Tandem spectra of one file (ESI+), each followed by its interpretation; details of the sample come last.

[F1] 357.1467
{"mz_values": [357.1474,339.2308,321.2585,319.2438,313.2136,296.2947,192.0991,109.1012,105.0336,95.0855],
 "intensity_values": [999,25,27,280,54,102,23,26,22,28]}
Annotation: By mass alone: 109.1012 C8H13+, 95.0855 C7H11+. Observed at 10.5 min.

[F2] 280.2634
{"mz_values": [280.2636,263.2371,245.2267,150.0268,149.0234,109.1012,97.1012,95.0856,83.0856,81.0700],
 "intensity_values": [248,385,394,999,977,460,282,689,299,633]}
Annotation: The ion is C18H34NO+. Class: Fatty Acyls. Observed at 10.5 min.
Peak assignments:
  280.2636 C18H34NO+ precursor
  263.2371 C18H31O+ (NH3 lost)
  245.2267 C18H29+ (H2O + NH3 lost)
  109.1012 C8H13+
  97.1012 C7H13+
  95.0856 C7H11+
  83.0856 C6H11+
  81.0700 C6H9+

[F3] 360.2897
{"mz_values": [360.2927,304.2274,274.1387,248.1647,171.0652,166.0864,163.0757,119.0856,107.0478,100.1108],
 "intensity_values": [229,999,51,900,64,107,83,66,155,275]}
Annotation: Likely CC(C)(C)c1cc(CCC(=O)NC2CCCCC2)cc(C(C)(C)C)c1O (C23H37NO2, [M+H]+). Class: Benzene and substituted derivatives. Observed at 10.6 min.
Peak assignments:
  360.2927 C23H38NO2+ precursor
  304.2274 C19H30NO2+ (C4H8 lost)
  248.1647 C15H22NO2+
  166.0864 C9H12NO2+
  163.0757 C10H11O2+
  119.0856 C9H11+
Structure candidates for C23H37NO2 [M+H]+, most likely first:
  0.74 CC(C)(C)c1cc(CCC(=O)NC2CCCCC2)cc(C(C)(C)C)c1O
  0.26 something else

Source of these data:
Source given for the study: environmental samples
Acquired on: Q Exactive
Sample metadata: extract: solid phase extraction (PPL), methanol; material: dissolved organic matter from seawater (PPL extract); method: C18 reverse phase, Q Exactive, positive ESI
Project: Lab ETNP 2017 and 2018
Repository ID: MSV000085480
